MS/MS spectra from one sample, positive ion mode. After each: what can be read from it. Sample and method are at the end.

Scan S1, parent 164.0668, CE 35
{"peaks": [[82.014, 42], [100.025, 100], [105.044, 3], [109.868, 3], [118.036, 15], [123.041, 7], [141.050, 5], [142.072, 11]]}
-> Probably not a sample metabolite as such: magnesium adduct ion, MgC6H10N3O+. (p = 0.56). tR 15.8 min.

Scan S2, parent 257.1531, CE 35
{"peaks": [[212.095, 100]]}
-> Ion formula probably C12H21N2O4+. Another ion of the same compound would help confirm this. Some main peaks are unassigned, so the spectrum may be mixed. tR 16.0 min.

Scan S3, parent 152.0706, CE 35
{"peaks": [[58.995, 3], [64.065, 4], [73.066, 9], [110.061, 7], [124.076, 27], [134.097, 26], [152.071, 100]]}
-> Composition C8H10NO2+; not identified further. tR 16.0 min.

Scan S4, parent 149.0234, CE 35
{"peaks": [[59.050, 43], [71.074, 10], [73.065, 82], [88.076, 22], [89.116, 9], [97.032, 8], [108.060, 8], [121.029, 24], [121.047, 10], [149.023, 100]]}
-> Composition C8H5O3+; not identified further. A better scan would help confirm this. Some main peaks are unassigned, so the spectrum may be mixed. tR 16.1 min.

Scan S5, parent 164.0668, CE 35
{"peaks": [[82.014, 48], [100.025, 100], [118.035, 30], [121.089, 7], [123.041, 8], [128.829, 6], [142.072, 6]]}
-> Probably not a sample metabolite as such: magnesium adduct ion, MgC6H10N3O+. (p = 0.56). tR 16.5 min.

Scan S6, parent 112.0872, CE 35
{"peaks": [[95.061, 100, "C5H7N2+ (loss of NH3)"]]}
-> Ion formula probably C5H10N3+. Another ion of the same compound would help confirm this. (p = 0.85). tR 16.7 min.

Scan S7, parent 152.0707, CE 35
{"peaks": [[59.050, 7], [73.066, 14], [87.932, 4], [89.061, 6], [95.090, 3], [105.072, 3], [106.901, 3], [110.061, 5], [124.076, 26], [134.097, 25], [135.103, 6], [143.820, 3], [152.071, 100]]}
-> Composition C8H10NO2+; not identified further. tR 16.8 min.

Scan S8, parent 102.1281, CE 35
{"peaks": [[58.066, 14, "C3H8N+ (loss of C3H8)"], [60.079, 6], [60.082, 22, "C3H10N+ (loss of C3H6)"], [74.061, 12], [74.097, 9, "C4H12N+ (loss of C2H4)"], [102.128, 100, "C6H16N+ (precursor)"]]}
-> Ion formula probably C6H16N+. Likely class: Organonitrogen compounds. (p = 0.76). tR 16.9 min.

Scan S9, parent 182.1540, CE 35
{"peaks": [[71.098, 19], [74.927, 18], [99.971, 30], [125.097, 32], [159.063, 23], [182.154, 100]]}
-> Ion formula probably C11H20NO+. tR 16.9 min.

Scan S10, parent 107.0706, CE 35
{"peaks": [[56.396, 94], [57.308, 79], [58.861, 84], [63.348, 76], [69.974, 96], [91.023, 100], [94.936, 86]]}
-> Ion formula probably C4H11O3+. Some main peaks are unassigned, so the spectrum may be mixed. tR 17.1 min.

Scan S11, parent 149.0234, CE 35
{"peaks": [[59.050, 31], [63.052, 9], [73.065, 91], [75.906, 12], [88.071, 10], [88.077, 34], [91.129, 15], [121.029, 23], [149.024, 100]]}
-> Composition C8H5O3+; not identified further. A better scan would help confirm this. Some main peaks are unassigned, so the spectrum may be mixed. tR 17.3 min.

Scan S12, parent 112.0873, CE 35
{"peaks": [[95.061, 100, "C5H7N2+ (loss of NH3)"]]}
-> Ion formula probably C5H10N3+. Another ion of the same compound would help confirm this. (p = 0.84). tR 17.4 min.

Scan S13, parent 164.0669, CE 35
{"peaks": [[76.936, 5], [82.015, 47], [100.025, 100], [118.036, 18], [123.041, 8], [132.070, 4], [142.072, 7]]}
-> Probably not a sample metabolite as such: magnesium adduct ion, MgC6H10N3O+. (p = 0.56). tR 17.4 min.

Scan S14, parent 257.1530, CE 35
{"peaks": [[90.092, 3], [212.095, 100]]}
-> Ion formula probably C12H21N2O4+. Another ion of the same compound would help confirm this. Some main peaks are unassigned, so the spectrum may be mixed. tR 17.5 min.

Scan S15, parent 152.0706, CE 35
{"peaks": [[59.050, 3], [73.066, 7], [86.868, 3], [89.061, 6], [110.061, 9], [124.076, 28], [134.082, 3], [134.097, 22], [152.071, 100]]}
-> Composition C8H10NO2+; not identified further. The spectrum may be mixed. tR 17.5 min.

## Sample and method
Organism or sample type: Mus musculus
Instrument: Thermo Q Exactive Orbitrap
Study design: Primary NK cells from human blood and mouse spleen were profiled by metabolomics either freshly isolated or after 3 days of IL-2/IL-15 culture. The design compares naive and cytokine-activated NK cells.
Material: primary NK cells from spleen
Treatment: IL-2 and IL-15 stimulation
Title: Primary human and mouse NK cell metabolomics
